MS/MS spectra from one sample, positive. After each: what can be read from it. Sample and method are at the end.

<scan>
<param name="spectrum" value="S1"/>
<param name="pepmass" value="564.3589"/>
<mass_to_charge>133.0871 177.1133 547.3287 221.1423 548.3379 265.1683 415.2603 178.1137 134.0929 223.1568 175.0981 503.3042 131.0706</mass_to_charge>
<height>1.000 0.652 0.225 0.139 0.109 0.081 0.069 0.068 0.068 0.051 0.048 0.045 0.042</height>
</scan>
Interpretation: [M+NH4]+ of C24H50O13, probably dodecaethylene glycol, OCCOCCOCCOCCOCCOCCOCCOCCOCCOCCOCCOCCO. Class: Organooxygen compounds. Confidence 0.89. RT = 215 s.
Chance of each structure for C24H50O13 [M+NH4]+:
  dodecaethylene glycol, OCCOCCOCCOCCOCCOCCOCCOCCOCCOCCOCCOCCO: 89%
  other: 11%
Peak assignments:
  131.0706 C6H11O3+
  175.0981 C8H15O4+
  503.3042 C22H47O12+ (loss of C2H7NO)
  547.3287 C24H51O13+ (loss of NH3)

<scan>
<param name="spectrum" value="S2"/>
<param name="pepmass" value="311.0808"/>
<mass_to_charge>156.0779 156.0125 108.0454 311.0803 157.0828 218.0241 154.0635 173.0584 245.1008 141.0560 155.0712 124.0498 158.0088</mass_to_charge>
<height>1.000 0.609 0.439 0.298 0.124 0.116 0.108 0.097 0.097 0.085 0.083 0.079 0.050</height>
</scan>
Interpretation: [M+H]+ of C12H14N4O4S, probably Sulfadimethoxine, COc1cc(NS(=O)(=O)c2ccc(N)cc2)nc(OC)n1. Class: Benzene and substituted derivatives. Confidence 0.78. RT = 261 s.
Chance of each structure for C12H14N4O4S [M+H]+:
  Sulfadimethoxine, COc1cc(NS(=O)(=O)c2ccc(N)cc2)nc(OC)n1: 78%
  sulphamoprine, COc1cc(OC)nc(NS(=O)(=O)c2ccc(N)cc2)n1: 9%
  Sulfadoxine, COc1ncnc(NS(=O)(=O)c2ccc(N)cc2)c1OC: 5%
  other: 8%
Peak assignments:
  108.0454 C6H6NO+
  124.0498 C5H6N3O+ (loss of C7H9NO3S)
  141.0560 C7H9O3+ (loss of C5H6N4OS)
  155.0712 C8H11O3+ (loss of C4H4N4OS)
  156.0125 C6H6NO2S+ (loss of C6H9N3O2)
  218.0241 C6H8N3O4S+ (loss of C6H7N)
  245.1008 C12H13N4O2+ (loss of H2O2S)
  311.0803 C12H15N4O4S+ (precursor)

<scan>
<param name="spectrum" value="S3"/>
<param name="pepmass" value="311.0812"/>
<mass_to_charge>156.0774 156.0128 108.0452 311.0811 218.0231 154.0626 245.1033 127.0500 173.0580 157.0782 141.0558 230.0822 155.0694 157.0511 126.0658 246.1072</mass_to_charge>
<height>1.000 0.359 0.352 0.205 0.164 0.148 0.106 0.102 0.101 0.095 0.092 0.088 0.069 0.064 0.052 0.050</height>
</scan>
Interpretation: [M+H]+ of C12H14N4O4S, probably Sulfadimethoxine, COc1cc(NS(=O)(=O)c2ccc(N)cc2)nc(OC)n1. Class: Benzene and substituted derivatives. Confidence 0.77. RT = 264 s.
Chance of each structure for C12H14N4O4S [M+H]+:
  Sulfadimethoxine, COc1cc(NS(=O)(=O)c2ccc(N)cc2)nc(OC)n1: 77%
  sulphamoprine, COc1cc(OC)nc(NS(=O)(=O)c2ccc(N)cc2)n1: 9%
  Sulfadoxine, COc1ncnc(NS(=O)(=O)c2ccc(N)cc2)c1OC: 5%
  other: 9%
Peak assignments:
  108.0452 C6H6NO+
  126.0658 C5H8N3O+ (loss of C7H7NO3S)
  127.0500 C5H7N2O2+ (loss of C7H8N2O2S)
  141.0558 C7H9O3+ (loss of C5H6N4OS)
  155.0694 C8H11O3+ (loss of C4H4N4OS)
  156.0128 C6H6NO2S+ (loss of C6H9N3O2)
  156.0774 C6H10N3O2+ (loss of C6H5NO2S)
  218.0231 C6H8N3O4S+ (loss of C6H7N)
  245.1033 C12H13N4O2+ (loss of H2O2S)
  311.0811 C12H15N4O4S+ (precursor)

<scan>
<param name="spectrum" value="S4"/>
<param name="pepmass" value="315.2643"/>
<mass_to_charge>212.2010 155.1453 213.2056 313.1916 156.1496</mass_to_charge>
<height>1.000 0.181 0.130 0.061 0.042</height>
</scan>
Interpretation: Tentatively 2-[3-(decanoylamino)propyl-dimethylazaniumyl]acetate, CCCCCCCCCC(=O)NCCC[N+](C)(C)CC(=O)[O-] (C17H34N2O3, [M+H]+). Confidence 0.54. RT = 307 s.
Chance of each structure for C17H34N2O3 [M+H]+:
  2-[3-(decanoylamino)propyl-dimethylazaniumyl]acetate, CCCCCCCCCC(=O)NCCC[N+](C)(C)CC(=O)[O-]: 54%
  other: 46%
Peak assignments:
  212.2010 C13H26NO+ (loss of C4H9NO2)

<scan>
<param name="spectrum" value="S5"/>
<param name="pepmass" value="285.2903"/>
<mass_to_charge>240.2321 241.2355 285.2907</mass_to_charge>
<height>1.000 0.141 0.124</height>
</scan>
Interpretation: Likely N-[3-(Dimethylamino)propyl]dodecanamide, CCCCCCCCCCCC(=O)NCCCN(C)C or a close isomer (C17H36N2O, [M+H]+). Class: Fatty Acyls. Confidence 0.90. RT = 359 s.
Chance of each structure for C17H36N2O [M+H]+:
  N-[3-(Dimethylamino)propyl]dodecanamide, CCCCCCCCCCCC(=O)NCCCN(C)C: 90%
  other: 10%
Peak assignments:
  240.2321 C15H30NO+ (loss of C2H7N)
  285.2907 C17H37N2O+ (precursor)

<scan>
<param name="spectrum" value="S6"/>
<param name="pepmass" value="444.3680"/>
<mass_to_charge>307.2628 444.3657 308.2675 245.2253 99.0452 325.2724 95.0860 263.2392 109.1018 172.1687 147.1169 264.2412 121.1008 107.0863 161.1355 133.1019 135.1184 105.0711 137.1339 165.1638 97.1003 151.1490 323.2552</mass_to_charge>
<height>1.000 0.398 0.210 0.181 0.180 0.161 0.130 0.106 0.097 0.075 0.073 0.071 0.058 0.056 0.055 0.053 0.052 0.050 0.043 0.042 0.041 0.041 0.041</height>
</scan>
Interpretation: Low-mass fragments fit 135.1184 C10H15+, 109.1018 C8H13+, 107.0863 C8H11+, 95.0860 C7H11+. No confident formula. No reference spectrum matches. RT = 399 s

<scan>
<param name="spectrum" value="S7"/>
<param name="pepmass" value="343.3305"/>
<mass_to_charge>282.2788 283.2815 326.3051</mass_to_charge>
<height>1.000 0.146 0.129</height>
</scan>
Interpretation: Likely formula C20H42N2O2 ([M+H]+, ion C20H43N2O2+). Confidence 0.99. RT = 441 s.
Chance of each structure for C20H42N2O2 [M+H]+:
  N-[2-(2-hydroxyethylamino)ethyl]hexadecanamide, CCCCCCCCCCCCCCCC(=O)NCCNCCO: 30%
  CCCCCCCCCCCCCCCC(=O)N(CCN)CCO (in silico): 9%
  other: 61%
Peak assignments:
  282.2788 C18H36NO+ (loss of C2H7NO)
  326.3051 C20H40NO2+ (loss of NH3)

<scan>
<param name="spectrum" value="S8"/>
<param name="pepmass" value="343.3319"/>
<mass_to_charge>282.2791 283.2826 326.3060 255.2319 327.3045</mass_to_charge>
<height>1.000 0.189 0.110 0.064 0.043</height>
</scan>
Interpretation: Likely formula C20H42N2O2 ([M+H]+, ion C20H43N2O2+). Confidence 0.99. RT = 443 s.
Chance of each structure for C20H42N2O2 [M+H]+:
  N-[2-(2-hydroxyethylamino)ethyl]hexadecanamide, CCCCCCCCCCCCCCCC(=O)NCCNCCO: 30%
  CCCCCCCCCCCCCCCC(=O)N(CCN)CCO (in silico): 9%
  other: 61%
Peak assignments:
  255.2319 C16H31O2+ (loss of C4H12N2)
  282.2791 C18H36NO+ (loss of C2H7NO)
  326.3060 C20H40NO2+ (loss of NH3)

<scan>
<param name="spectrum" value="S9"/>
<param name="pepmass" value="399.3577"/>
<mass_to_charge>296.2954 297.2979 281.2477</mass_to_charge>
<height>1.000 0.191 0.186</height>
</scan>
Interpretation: Likely pendecamaine, CCCCCCCCCCCCCCCC(=O)NCCC[N+](C)(C)CC(=O)[O-] or a close isomer (C23H46N2O3, [M+H]+). Class: Carboxylic acids and derivatives. Confidence 0.80. RT = 449 s.
Chance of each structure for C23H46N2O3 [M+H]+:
  pendecamaine, CCCCCCCCCCCCCCCC(=O)NCCC[N+](C)(C)CC(=O)[O-]: 80%
  other: 20%
Peak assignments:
  281.2477 C18H33O2+ (loss of C5H14N2O)
  296.2954 C19H38NO+ (loss of C4H9NO2)

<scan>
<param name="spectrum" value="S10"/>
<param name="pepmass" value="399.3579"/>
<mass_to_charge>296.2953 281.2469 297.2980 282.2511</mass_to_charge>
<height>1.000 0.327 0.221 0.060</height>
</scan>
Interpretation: Likely pendecamaine, CCCCCCCCCCCCCCCC(=O)NCCC[N+](C)(C)CC(=O)[O-] or a close isomer (C23H46N2O3, [M+H]+). Class: Carboxylic acids and derivatives. Confidence 0.79. RT = 453 s.
Chance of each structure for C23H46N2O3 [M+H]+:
  pendecamaine, CCCCCCCCCCCCCCCC(=O)NCCC[N+](C)(C)CC(=O)[O-]: 79%
  other: 21%
Peak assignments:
  281.2469 C18H33O2+ (loss of C5H14N2O)
  296.2953 C19H38NO+ (loss of C4H9NO2)

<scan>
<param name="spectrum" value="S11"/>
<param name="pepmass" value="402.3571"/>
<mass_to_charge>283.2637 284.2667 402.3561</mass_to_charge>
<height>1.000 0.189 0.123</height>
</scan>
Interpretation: Likely 2-hexadecanoyloxyethyl-bis(2-hydroxyethyl)-methylazanium, CCCCCCCCCCCCCCCC(=O)OCC[N+](C)(CCO)CCO or a close isomer (C23H48NO4, [M]+). Confidence 0.70. RT = 471 s.
Chance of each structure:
  2-hexadecanoyloxyethyl-bis(2-hydroxyethyl)-methylazanium, CCCCCCCCCCCCCCCC(=O)OCC[N+](C)(CCO)CCO as [M]+: 70%
  2-[2-[2-(methylamino)ethoxy]ethoxy]ethyl hexadecanoate, CCCCCCCCCCCCCCCC(=O)OCCOCCOCCNC as [M+H]+: 3%
  other: 27%
Peak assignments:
  283.2637 C18H35O2+ (loss of C5H13NO2)
  402.3561 C23H48NO4+ (precursor)

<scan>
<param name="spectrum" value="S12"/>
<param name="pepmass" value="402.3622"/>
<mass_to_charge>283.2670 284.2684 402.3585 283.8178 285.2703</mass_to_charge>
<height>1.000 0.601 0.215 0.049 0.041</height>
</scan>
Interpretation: Composition C23H48NO4+; not identified further. A better scan would help confirm this. Much of the strong signal is not assigned to this ion. RT = 474 s

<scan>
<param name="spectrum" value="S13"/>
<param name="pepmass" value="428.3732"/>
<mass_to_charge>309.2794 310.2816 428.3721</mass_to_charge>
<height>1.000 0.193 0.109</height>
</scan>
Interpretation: Tentatively CCCCCCCCC=CCCCCCCCC(=O)OCC[N+](C)(CCO)CCO or a related isomer (C25H50NO4, [M]+). Confidence 0.59. RT = 483 s.
Chance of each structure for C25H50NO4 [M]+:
  CCCCCCCCC=CCCCCCCCC(=O)OCC[N+](C)(CCO)CCO: 59%
  other: 41%
Peak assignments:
  309.2794 C20H37O2+ (loss of C5H13NO2)
  428.3721 C25H50NO4+ (precursor)

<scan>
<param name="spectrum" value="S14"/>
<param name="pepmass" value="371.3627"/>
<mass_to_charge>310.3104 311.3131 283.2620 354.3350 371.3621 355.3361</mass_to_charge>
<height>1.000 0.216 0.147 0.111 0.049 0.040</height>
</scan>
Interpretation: Likely formula C22H46N2O2 ([M+H]+, ion C22H47N2O2+). Confidence 0.99. RT = 485 s.
Chance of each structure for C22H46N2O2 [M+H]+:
  N-[2-(2-hydroxyethylamino)ethyl]octadecanamide, CCCCCCCCCCCCCCCCCC(=O)NCCNCCO: 30%
  N-(2-aminoethyl)-N-(2-hydroxyethyl)octadecanamide, CCCCCCCCCCCCCCCCCC(=O)N(CCN)CCO: 3%
  other: 67%
Peak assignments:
  283.2620 C18H35O2+ (loss of C4H12N2)
  310.3104 C20H40NO+ (loss of C2H7NO)
  354.3350 C22H44NO2+ (loss of NH3)
  371.3621 C22H47N2O2+ (precursor)

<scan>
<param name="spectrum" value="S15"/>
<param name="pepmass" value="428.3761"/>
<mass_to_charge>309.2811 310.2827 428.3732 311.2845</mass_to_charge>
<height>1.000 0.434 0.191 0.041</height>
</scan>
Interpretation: Tentatively CCCCCCCCC=CCCCCCCCC(=O)OCC[N+](C)(CCO)CCO or a related isomer (C25H50NO4, [M]+). Confidence 0.59. RT = 486 s.
Chance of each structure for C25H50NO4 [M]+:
  CCCCCCCCC=CCCCCCCCC(=O)OCC[N+](C)(CCO)CCO: 59%
  other: 41%
Peak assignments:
  309.2811 C20H37O2+ (loss of C5H13NO2)
  428.3732 C25H50NO4+ (precursor)

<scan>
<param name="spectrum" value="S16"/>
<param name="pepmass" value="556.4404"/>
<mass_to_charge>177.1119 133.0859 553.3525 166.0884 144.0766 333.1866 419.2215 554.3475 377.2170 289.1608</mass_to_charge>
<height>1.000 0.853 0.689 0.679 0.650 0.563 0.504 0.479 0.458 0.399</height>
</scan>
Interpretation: Tentatively Octaethylene glycol monododecyl ether, CCCCCCCCCCCCOCCOCCOCCOCCOCCOCCOCCOCCO or a related isomer (C28H58O9, [M+NH4]+). RT = 490 s

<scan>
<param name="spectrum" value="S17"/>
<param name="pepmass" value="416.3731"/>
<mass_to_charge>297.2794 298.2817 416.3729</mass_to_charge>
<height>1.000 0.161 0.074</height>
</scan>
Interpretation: Ion formula probably C24H50NO4+. Confidence 0.75. RT = 494 s.
Chance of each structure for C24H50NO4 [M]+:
  CCCCCCCCCCCCCCCCC(=O)OCC[N+](C)(CCO)CCO (in silico): 11%
  other: 89%
Peak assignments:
  297.2794 C19H37O2+ (loss of C5H13NO2)
  416.3729 C24H50NO4+ (precursor)

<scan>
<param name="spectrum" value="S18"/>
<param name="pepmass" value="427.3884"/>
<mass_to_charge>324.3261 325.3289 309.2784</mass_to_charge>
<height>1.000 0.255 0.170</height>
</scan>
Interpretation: Tentatively carboxymethyl-dimethyl-[3-(octadecanoylamino)propyl]azanium, CCCCCCCCCCCCCCCCCC(=O)NCCC[N+](C)(C)CC(=O)[O-] or a related isomer (C25H50N2O3, [M+H]+). Confidence 0.68. RT = 502 s.
Chance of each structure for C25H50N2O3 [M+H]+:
  carboxymethyl-dimethyl-[3-(octadecanoylamino)propyl]azanium, CCCCCCCCCCCCCCCCCC(=O)NCCC[N+](C)(C)CC(=O)[O-]: 68%
  CC(C)CCCCCCCCCCCCCCC(=O)NCCC[N+](C)(C)CC(=O)[O-]: 6%
  other: 26%
Peak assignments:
  309.2784 C20H37O2+ (loss of C5H14N2O)
  324.3261 C21H42NO+ (loss of C4H9NO2)

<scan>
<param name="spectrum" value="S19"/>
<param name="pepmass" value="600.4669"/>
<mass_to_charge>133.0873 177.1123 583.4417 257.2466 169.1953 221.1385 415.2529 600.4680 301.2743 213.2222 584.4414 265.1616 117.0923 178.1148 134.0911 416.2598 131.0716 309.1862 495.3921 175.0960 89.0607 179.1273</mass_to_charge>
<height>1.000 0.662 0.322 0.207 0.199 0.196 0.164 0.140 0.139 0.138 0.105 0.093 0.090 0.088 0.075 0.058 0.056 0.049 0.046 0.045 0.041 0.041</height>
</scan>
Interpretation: Tentatively Polidocanol, CCCCCCCCCCCCOCCOCCOCCOCCOCCOCCOCCOCCOCCO or a related isomer (C30H62O10, [M+NH4]+). Class: Organooxygen compounds. Confidence 0.58. RT = 503 s.
Chance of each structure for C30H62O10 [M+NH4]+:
  Polidocanol, CCCCCCCCCCCCOCCOCCOCCOCCOCCOCCOCCOCCOCCO: 58%
  other: 42%
Peak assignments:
  89.0607 C4H9O2+
  117.0923 C6H13O2+
  131.0716 C6H11O3+
  169.1953 C12H25+
  175.0960 C8H15O4+
  179.1273 C8H19O4+
  213.2222 C14H29O+
  221.1385 C10H21O5+
  257.2466 C16H33O2+
  301.2743 C18H37O3+
  415.2529 C18H39O10+ (loss of C12H27N)
  495.3921 C26H55O8+ (loss of C4H11NO2)
  583.4417 C30H63O10+ (loss of NH3)
  584.4414 C29H62NO10+ (loss of CH4)
  600.4680 C30H66NO10+ (precursor)

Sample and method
Source given for the study: Homo sapiens
Instrument: maXis
Sample: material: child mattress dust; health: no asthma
Dataset: Mattress Dust
MassIVE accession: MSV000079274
